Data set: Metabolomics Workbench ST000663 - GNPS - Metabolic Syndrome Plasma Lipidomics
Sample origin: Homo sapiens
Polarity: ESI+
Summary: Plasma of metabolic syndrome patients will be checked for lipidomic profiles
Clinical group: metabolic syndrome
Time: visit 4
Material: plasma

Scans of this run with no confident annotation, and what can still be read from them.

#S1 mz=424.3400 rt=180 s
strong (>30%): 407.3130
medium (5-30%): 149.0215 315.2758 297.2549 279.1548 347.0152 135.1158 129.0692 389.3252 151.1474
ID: Tentative composition C25H46NO4+. This spectrum alone may not be enough to confirm it.

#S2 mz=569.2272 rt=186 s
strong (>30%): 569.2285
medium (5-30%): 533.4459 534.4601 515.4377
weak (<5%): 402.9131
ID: Tentative composition C33H38KO6+. Another ion of the same compound would help confirm this.

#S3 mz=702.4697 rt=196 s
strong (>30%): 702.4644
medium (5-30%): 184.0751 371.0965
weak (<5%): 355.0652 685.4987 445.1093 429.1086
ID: Ranked ion formulas (unconfirmed): C37H69NO9P+ (score 0.11, explains 70%). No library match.

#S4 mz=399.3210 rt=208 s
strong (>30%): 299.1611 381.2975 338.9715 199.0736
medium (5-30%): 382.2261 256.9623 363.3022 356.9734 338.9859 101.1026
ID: Precursor loses 2 H2O to 363.3022. Formula: undetermined. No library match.

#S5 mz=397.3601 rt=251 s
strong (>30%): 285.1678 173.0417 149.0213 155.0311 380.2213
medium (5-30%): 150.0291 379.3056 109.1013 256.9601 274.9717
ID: Fragments with one fitting formula: 109.1013 C8H13+. Formula: undetermined. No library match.

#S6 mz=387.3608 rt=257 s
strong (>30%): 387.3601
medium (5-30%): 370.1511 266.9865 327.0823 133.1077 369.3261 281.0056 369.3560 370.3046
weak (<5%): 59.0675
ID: Tentative composition C27H47O+.

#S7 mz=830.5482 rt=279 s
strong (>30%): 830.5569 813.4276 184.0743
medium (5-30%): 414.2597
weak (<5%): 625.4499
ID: Tentative composition C44H81NO11P+.

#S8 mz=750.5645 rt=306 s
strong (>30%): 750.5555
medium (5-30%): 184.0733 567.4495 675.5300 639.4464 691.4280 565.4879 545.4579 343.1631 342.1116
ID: Ranked ion formulas (unconfirmed): C40H81NO9P+ (score 0.13, explains 78%). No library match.

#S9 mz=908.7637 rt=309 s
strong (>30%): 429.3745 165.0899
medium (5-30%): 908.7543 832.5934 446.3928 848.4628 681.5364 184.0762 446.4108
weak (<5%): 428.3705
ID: Tentative composition C58H102NO6+. (p = 0.71).
Peaks: 446.3928 = C33H50+•; 429.3745 = C29H49O2+; 184.0762 = C12H10NO+
Possible structures for C58H98O6 [M+NH4]+ (probability): Cc1c(C)c2c(c(C)c1O)CC(OOC1Cc3c(C)c(O)c(C)c(C)c3OC1(C)CCCC(C)CCCC(C)CCCC(C)C)C(C)(CCCC(C)CCCC(C)CCCC(C)C)O2, p=45%; something else, p=55%

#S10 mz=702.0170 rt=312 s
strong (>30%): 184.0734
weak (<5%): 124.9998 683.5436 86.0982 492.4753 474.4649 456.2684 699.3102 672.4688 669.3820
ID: Ranked ion formulas (unconfirmed): C19H22ClFNO24+ (score 0.99, explains 53%). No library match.

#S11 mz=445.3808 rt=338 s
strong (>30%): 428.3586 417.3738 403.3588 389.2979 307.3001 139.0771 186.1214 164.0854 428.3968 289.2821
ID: Precursor loses NH3 to 428.3586. Formula: undetermined. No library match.

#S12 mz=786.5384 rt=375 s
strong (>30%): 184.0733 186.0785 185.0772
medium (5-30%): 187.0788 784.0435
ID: Tentative composition C42H78N2O9P+. The selected precursor is its M+1 isotope peak. (p = 0.65)

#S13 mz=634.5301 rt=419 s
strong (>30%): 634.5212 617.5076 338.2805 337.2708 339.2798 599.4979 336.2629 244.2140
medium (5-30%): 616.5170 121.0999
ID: Composition C39H70NO5+; not identified further. The selected precursor is its M+2 isotope peak.

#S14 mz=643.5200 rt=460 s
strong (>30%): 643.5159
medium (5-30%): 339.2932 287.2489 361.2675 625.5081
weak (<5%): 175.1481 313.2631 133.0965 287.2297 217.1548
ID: Fragments with one fitting formula: 133.0965 C5H13N2O2+. Formula: undetermined. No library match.

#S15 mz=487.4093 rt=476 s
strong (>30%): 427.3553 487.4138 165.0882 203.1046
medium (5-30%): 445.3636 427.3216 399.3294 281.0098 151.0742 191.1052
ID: Precursor loses C3H6 to 445.3636. Formula: undetermined. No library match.

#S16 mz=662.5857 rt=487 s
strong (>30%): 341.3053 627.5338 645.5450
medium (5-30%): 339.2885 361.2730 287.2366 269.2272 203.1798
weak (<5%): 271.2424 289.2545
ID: Tentative composition C45H76NO2+. This spectrum alone may not be enough to confirm it.

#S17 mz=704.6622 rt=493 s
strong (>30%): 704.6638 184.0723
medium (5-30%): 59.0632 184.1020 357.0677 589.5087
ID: Ranked ion formulas (unconfirmed): C47H87NNaO+ (score 0.18, explains 50%). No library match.

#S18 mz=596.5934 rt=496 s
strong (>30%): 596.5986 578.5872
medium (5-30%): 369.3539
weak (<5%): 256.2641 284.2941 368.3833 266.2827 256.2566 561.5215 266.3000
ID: Precursor loses H2O to 578.5872. Ranked ion formulas (unconfirmed): C38H78NO3+ (score 0.49, explains 50%). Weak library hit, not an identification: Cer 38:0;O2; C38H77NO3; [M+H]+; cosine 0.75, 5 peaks.

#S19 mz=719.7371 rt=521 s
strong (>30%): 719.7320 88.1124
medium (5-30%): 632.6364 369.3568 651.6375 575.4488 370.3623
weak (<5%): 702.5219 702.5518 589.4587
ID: Fragments with one fitting formula: 88.1124 C5H14N+. Ranked ion formulas (unconfirmed): C47H95N2O2+ (score 0.32, explains 35%). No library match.

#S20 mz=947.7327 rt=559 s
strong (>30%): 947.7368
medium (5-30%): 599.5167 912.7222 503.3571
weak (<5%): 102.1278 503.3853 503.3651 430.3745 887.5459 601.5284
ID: Fragments with one fitting formula: 102.1278 C6H16N+. Formula: undetermined. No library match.

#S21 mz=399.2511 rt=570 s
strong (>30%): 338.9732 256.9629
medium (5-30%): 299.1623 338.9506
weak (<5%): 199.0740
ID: Tentative composition C18H40O7P+. Much of the strong signal is not assigned to this ion.

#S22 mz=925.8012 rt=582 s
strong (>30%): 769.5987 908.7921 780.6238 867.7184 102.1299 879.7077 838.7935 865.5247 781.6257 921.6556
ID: Tentative composition C59H106NO6+. The selected precursor is its M+1 isotope peak.

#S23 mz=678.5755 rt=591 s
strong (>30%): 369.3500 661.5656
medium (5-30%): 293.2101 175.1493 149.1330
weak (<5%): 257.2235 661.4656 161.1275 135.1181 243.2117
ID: Tentatively the lipid CE 18:4;O (C45H72O3, [M+NH4]+). (p = 0.69).
Peaks: 369.3500 = C27H45+; 293.2101 = C18H29O3+; 175.1493 = C13H19+; 149.1330 = C11H17+

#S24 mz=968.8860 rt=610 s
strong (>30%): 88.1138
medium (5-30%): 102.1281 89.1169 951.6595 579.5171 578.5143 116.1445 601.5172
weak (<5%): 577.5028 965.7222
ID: Fragments with one fitting formula: 116.1445 C7H18N+, 102.1281 C6H16N+. Formula: undetermined. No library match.

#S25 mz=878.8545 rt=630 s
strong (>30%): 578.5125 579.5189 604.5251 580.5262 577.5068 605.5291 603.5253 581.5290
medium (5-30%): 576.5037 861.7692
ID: Tentative composition C56H112NO5+. A better scan would help confirm this.

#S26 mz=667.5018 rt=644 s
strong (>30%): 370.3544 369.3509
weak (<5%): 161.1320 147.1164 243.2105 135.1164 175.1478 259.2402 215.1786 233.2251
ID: Ranked ion formulas (unconfirmed): C41H67N2O5+ (score 0.30, explains 89%). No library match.

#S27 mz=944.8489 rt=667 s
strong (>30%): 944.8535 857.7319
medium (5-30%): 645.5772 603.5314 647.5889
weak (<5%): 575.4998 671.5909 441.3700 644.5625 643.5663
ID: Tentative composition C60H112NO6+. The selected precursor is its M+2 isotope peak.

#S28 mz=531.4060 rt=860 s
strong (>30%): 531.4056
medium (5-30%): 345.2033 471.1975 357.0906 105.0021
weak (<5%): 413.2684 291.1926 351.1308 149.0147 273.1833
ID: Tentative composition C30H59O5S+.

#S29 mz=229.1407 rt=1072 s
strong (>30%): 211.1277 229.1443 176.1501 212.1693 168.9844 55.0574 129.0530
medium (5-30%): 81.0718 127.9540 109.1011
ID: Formula: undetermined. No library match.

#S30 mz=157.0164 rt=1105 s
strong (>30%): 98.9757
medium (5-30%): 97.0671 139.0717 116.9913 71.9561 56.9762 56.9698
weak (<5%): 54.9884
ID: Likely inorganic or metal-containing ion. (p = 0.80)
